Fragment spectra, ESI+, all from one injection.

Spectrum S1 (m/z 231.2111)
72.0812 (3)
74.9763 (3)
79.0545 (22) = C6H7+
81.0703 (23) = C6H9+
83.0857 (6) = C6H11+
91.0546 (17) = C7H7+
93.0701 (29) = C7H9+
95.0495 (4)
95.0858 (20) = C7H11+
105.0700 (21) = C8H9+
107.0858 (15) = C8H11+
109.1014 (16) = C8H13+
117.0697 (4) = C9H9+
119.0859 (23) = C9H11+
121.1015 (16) = C9H13+
123.1167 (5) = C9H15+
131.0862 (5) = C10H11+
133.1014 (30) = C10H13+ (C7H14 lost)
135.1171 (15) = C10H15+ (C7H12 lost)
142.0870 (5)
143.0859 (5)
145.1014 (6) = C11H13+ (C6H14 lost)
147.1171 (24) = C11H15+ (C6H12 lost)
149.0715 (17)
149.1326 (17) = C11H17+ (C6H10 lost)
161.1330 (29) = C12H17+ (C5H10 lost)
170.0820 (7)
175.1485 (17) = C13H19+ (C4H8 lost)
185.0713 (4)
185.1327 (5)
189.1640 (7) = C14H21+ (C3H6 lost)
190.0987 (6)
190.9934 (34)
213.1286 (6)
231.2115 (100) = C17H27+ precursor
-> Composition C17H27+; not identified further. (p = 1.00). It comes off at 13.5 min.

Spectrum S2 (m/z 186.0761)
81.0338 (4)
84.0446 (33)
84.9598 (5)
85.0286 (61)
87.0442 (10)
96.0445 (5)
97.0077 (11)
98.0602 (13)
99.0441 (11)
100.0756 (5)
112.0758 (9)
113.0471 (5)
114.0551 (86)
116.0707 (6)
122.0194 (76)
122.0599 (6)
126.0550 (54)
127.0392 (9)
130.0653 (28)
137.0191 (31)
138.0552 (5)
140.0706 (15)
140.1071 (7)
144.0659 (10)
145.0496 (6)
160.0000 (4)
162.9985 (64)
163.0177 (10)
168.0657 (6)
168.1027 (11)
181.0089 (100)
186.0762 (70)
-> Composition C8H12NO4+; not identified further. It comes off at 15.7 min.

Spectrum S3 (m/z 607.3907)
109.1015 (5) = C8H13+
141.8863 (4)
187.9496 (4)
303.0793 (5) = C16H16O4P+
327.0786 (66) = C18H16O4P+
364.6732 (5)
383.1421 (41) = C22H24O4P+
439.2027 (54) = C26H32O4P+
461.7448 (6)
495.2668 (100) = C30H40O4P+
530.0891 (5)
551.3266 (35)
-> Likely formula C38H55O4P ([M+H]+, ion C38H56O4P+). (p = 0.84). It comes off at 14.5 min.
Candidates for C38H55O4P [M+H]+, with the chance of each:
- CC(C)(C)c1ccc(OP(=O)(Oc2ccc(C(C)(C)C)cc2C(C)(C)C)Oc2ccc(C(C)(C)C)cc2C(C)(C)C)cc1 (in silico) 0.16
- (2-tert-butylphenyl) bis(2,4-ditert-butylphenyl) phosphate, CC(C)(C)c1ccc(OP(=O)(Oc2ccccc2C(C)(C)C)Oc2ccc(C(C)(C)C)cc2C(C)(C)C)c(C(C)(C)C)c1 0.04
- something else 0.80

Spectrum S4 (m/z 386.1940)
79.0544 (4) = C6H7+
81.0700 (5) = C6H9+
84.0445 (1) = C4H6NO+
91.0540 (1) = C7H7+
93.0701 (2) = C7H9+
95.0492 (4) = C6H7O+
95.0856 (5) = C7H11+
97.0649 (1) = C6H9O+
105.0701 (2) = C8H9+
107.0856 (2) = C8H11+
109.0647 (2) = C7H9O+
109.1011 (2) = C8H13+
117.0701 (1) = C9H9+
119.0857 (2) = C9H11+
121.1011 (2) = C9H13+
123.1167 (2) = C9H15+
125.0964 (2) = C8H13O+
131.0857 (1) = C10H11+
133.1010 (2) = C10H13+
135.0798 (1) = C9H11O+
145.1012 (1) = C11H13+
147.1162 (1) = C11H15+
158.1179 (3) = C8H16NO2+
174.0381 (1) = C4H9NNaO5+
196.0616 (1) = C9H10NO4+
202.1062 (1)
236.1266 (1) = C11H19NNaO3+
237.1338 (12)
238.1418 (24) = C11H21NNaO3+
324.1941 (4) = C19H27NNaO2+ (CH2O3 lost)
337.0334 (1)
342.2051 (2) = C19H29NNaO3+ (CO2 lost)
386.1938 (100) = C20H29NNaO5+ precursor
-> Best ion formula, uncertain: C20H29NNaO5+. (p = 0.71). It comes off at 9.3 min.

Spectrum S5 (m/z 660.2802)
70.0291 (12) = C3H4NO+
76.0218 (21) = C2H6NS+
79.0545 (9) = C6H7+
81.0701 (13) = C6H9+
84.0446 (22) = C4H6NO+
91.0543 (11) = C7H7+
93.0700 (9) = C7H9+
95.0490 (9) = C6H7O+
97.0649 (8) = C6H9O+
97.1013 (14) = C7H13+
107.0856 (10) = C8H11+
116.0165 (17) = C4H6NOS+
125.0964 (20) = C8H13O+
126.0374 (11) = C6H8NS+
129.0654 (9) = C5H9N2O2+
130.0500 (18) = C5H8NO3+
145.0609 (66) = C5H9N2O3+
150.0373 (12) = C8H8NS+
162.0223 (21) = C5H8NO3S+
177.0332 (21)
179.0486 (22)
187.0540 (9)
189.0331 (9)
231.0438 (21)
233.0594 (19)
254.1204 (9) = C13H20NO2S+
268.1356 (9)
278.1205 (11) = C15H20NO2S+
311.1425 (14)
371.1639 (43) = C17H27N2O5S+
413.1737 (10) = C19H29N2O6S+
447.3451 (10)
495.2159 (13) = C24H35N2O7S+
513.2269 (100) = C24H37N2O8S+
585.2474 (31) = C27H41N2O10S+ (C2H5NO2 lost)
660.2737 (18) = C29H46N3O12S+ precursor
-> Best ion formula, uncertain: C29H46N3O12S+. (p = 0.54). It comes off at 9.9 min.

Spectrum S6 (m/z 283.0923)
84.0446 (69) = C4H6NO+
85.0288 (13) = C4H5O2+
89.0599 (32) = C4H9O2+
90.9477 (9)
95.0492 (14) = C6H7O+
97.0649 (16) = C6H9O+
102.0548 (12) = C4H8NO2+
107.0858 (14) = C8H11+
109.0647 (15) = C7H9O+
113.9640 (45)
119.0855 (14) = C9H11+
121.1011 (15) = C9H13+
123.0803 (16) = C8H11O+
125.0210 (18)
130.0499 (79) = C5H8NO3+
130.0653 (13) = C9H8N+
131.9745 (14)
133.0864 (13)
136.0395 (15) = C7H6NO2+
145.1012 (11) = C11H13+
158.9963 (11)
169.9900 (42)
174.0555 (15) = C10H8NO2+
187.9771 (14)
190.9635 (13)
199.8819 (10)
202.0496 (100) = C11H8NO3+ (CH7NO3 lost)
203.9713 (32)
220.0609 (74) = C11H10NO4+ (CH5NO2 lost)
225.0751 (11) = C11H13O5+ (CH2N2O lost)
231.9678 (10)
237.0416 (11)
238.1088 (21)
247.0714 (19) = C12H11N2O4+ (2 H2O lost)
248.0553 (97) = C12H10NO5+ (H2O + NH3 lost)
266.0653 (33) = C12H12NO6+ (NH3 lost)
-> Likely formula C12H14N2O6 ([M+H]+, ion C12H15N2O6+). (p = 0.89). It comes off at 15.6 min.
Candidates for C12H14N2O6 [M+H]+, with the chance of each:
- NC(=O)CCC(Nc1c(O)cccc1C(=O)O)C(=O)O (in silico) 0.14
- NC(=O)CCC(Nc1cc(C(=O)O)ccc1O)C(=O)O (in silico) 0.07
- something else 0.79

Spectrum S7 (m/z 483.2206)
81.0700 (4) = C6H9+
117.0910 (6) = C6H13O2+
123.0420 (6) = C5H8NaO2+
163.0390 (6) = C9H7O3+
330.1098 (5)
383.1497 (6)
385.1543 (7)
421.2202 (21) = C21H34NaO7+ (CH2O3 lost)
439.2349 (13)
465.2101 (100) = C22H34NaO9+ (H2O lost)
483.2202 (38) = C22H36NaO10+ precursor
-> Likely formula C22H36O10 ([M+Na]+, ion C22H36NaO10+). (p = 0.89). It comes off at 10.2 min.

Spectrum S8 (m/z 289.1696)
91.0542 (6) = C7H7+
112.0216 (8)
140.0165 (8)
158.0267 (6)
183.1046 (7)
186.0221 (20)
197.1074 (16) = C13H13N2+ (C7H8 lost)
198.1152 (100) = C13H14N2+•
214.0171 (6)
243.0432 (11)
289.1686 (90) = C20H21N2+ precursor
-> [M+H]+ of C20H20N2; a weak lead is DTPD, Cc1ccccc1Nc1ccc(Nc2ccccc2C)cc1 or something close to it. (p = 0.64). It comes off at 12.9 min.
Candidates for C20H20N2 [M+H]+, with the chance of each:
- DTPD, Cc1ccccc1Nc1ccc(Nc2ccccc2C)cc1 0.45
- Cc1ccc(Nc2ccc(Nc3ccccc3C)cc2)cc1 0.03
- something else 0.52

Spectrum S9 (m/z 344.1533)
79.0544 (5) = C6H7+
84.0447 (16) = C4H6NO+
86.0061 (22) = C3H4NS+
88.0760 (6) = C4H10NO+
91.0543 (8) = C7H7+
93.0701 (6) = C7H9+
97.0109 (5) = C5H5S+
106.0865 (12) = C4H12NO2+
107.0854 (4) = C8H11+
117.0701 (4) = C9H9+
125.0057 (7) = C6H5OS+
131.0856 (4) = C10H11+
132.0116 (69) = C4H6NO2S+
135.1167 (4) = C10H15+
142.0324 (5) = C6H8NOS+
145.1016 (10) = C11H13+
163.1124 (4) = C11H15O+
186.0225 (5) = C7H8NO3S+
188.0378 (9) = C7H10NO3S+
190.1229 (4) = C12H16NO+
191.1069 (100) = C12H15O2+
241.0888 (5) = C12H17O3S+
248.1094 (6)
266.1207 (12) = C14H20NO2S+ (C2H6O3 lost)
284.1318 (6) = C14H22NO3S+ (C2H4O2 lost)
294.1163 (8) = C15H20NO3S+ (CH6O2 lost)
312.1263 (73) = C15H22NO4S+ (CH4O lost)
344.1529 (59) = C16H26NO5S+ precursor
-> Best ion formula, uncertain: C16H26NO5S+. (p = 0.69). It comes off at 13.6 min.

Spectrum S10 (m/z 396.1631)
81.0702 (2) = C6H9+
93.0700 (2) = C7H9+
107.0856 (2) = C8H11+
120.0445 (5) = C7H6NO+
222.1125 (2) = C12H16NO3+
249.1102 (10) = C12H18NaO4+
267.1203 (23) = C12H20NaO5+
334.1627 (2) = C16H25NNaO5+ (CH2O3 lost)
350.1588 (2) = C16H25NNaO6+ (CH2O2 lost)
378.1535 (5) = C17H25NNaO7+ (H2O lost)
396.1638 (100) = C17H27NNaO8+ precursor
-> Best ion formula, uncertain: C17H27NNaO8+. (p = 0.55). It comes off at 9.8 min.

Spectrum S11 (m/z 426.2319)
79.0546 (4) = C6H7+
81.0702 (11) = C6H9+
91.0545 (4) = C7H7+
93.0702 (4) = C7H9+
95.0494 (5) = C6H7O+
95.0857 (21) = C7H11+
107.0859 (6) = C8H11+
109.1014 (100) = C8H13+
124.0218 (6) = C6H6NS+
132.0115 (5) = C4H6NO2S+
136.1120 (7) = C9H14N+
137.0963 (14) = C9H13O+
154.1228 (7) = C9H16NO+
166.1231 (8) = C10H16NO+
169.1226 (17) = C10H17O2+
170.0275 (4) = C7H8NO2S+
194.1001 (14) = C11H16NS+
212.1109 (13) = C11H18NOS+
240.1057 (54) = C12H18NO2S+
258.1161 (67) = C12H20NO3S+
426.2274 (12) = C22H36NO5S+ precursor
-> Best ion formula, uncertain: C22H36NO5S+. (p = 0.74). It comes off at 13.5 min.

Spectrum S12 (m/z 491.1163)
79.0544 (5) = C6H7+
81.0701 (12) = C6H9+
86.0965 (5)
93.0700 (8) = C7H9+
95.0491 (5) = C6H7O+
95.0855 (8) = C7H11+
105.0699 (6) = C8H9+
107.0856 (9) = C8H11+
109.0648 (5) = C7H9O+
109.1012 (10) = C8H13+
116.9857 (7)
120.0809 (5)
121.1010 (5) = C9H13+
123.1167 (4) = C9H15+
134.9965 (8)
139.1122 (5) = C9H15O+
144.0809 (21)
145.0844 (12)
163.0386 (5) = C9H7O3+
165.0911 (6) = C10H13O2+
173.1170 (7) = C9H17O3+
184.0736 (6)
219.0540 (5)
233.0704 (17)
243.0631 (100) = C9H16KO5+
251.0799 (4)
257.0691 (6)
261.0649 (6)
275.0807 (8)
287.0168 (18) = C9H12KO8+
299.0800 (6)
303.0752 (7)
317.0910 (7)
447.1290 (11)
447.3457 (7)
491.1164 (82) = C18H28KO13+ precursor
-> Likely formula C18H28O13 ([M+K]+, ion C18H28KO13+). This ion alone may not settle the call. (p = 0.87). It comes off at 9.2 min.

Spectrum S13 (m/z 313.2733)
71.0859 (29) = C5H11+
79.0545 (2) = C6H7+
81.0702 (17) = C6H9+
83.0858 (13) = C6H11+
85.1014 (19) = C6H13+
89.0601 (3)
91.0545 (2) = C7H7+
93.0700 (3) = C7H9+
95.0857 (23) = C7H11+
97.0648 (2) = C6H9O+
97.1013 (6) = C7H13+
103.0754 (2) = C5H11O2+
107.0857 (2) = C8H11+
109.1014 (11) = C8H13+
119.0856 (2) = C9H11+
121.1013 (2) = C9H13+
123.1168 (5) = C9H15+
125.0963 (3) = C8H13O+
149.0599 (3)
181.0837 (2)
210.0950 (3)
239.2377 (5) = C16H31O+ (C3H6O2 lost)
257.2480 (7) = C16H33O2+ (C3H4O lost)
313.2737 (100) = C19H37O3+ precursor
-> Likely the lipid MG 16:0 (C19H38O4, [M+H-H2O]+). (p = 0.78). It comes off at 11.1 min.

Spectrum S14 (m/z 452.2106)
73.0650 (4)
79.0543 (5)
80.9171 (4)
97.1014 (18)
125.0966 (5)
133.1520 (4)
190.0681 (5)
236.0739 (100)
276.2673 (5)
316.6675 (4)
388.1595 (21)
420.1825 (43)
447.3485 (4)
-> Low-mass fragments fit 125.0966 C8H13O+, 97.1014 C7H13+, 79.0543 C6H7+. No confident formula. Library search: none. It comes off at 15.0 min.

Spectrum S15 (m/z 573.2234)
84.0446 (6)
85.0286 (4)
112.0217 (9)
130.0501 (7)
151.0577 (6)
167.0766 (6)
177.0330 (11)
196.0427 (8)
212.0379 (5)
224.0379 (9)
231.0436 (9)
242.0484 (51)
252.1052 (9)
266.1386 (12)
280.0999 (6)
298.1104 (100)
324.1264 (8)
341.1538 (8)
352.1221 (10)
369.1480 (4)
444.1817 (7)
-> Low-mass fragments fit 130.0501 C5H8NO3+, 84.0446 C4H6NO+. No confident formula. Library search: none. It comes off at 15.6 min.

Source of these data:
Source: Solanum lycopersicum
MS platform: Q Exactive
Method: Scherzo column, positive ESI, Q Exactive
Extract: methanol-water (1:1)
Material: Seed
Title: Tomato Endophyte Positive Mode
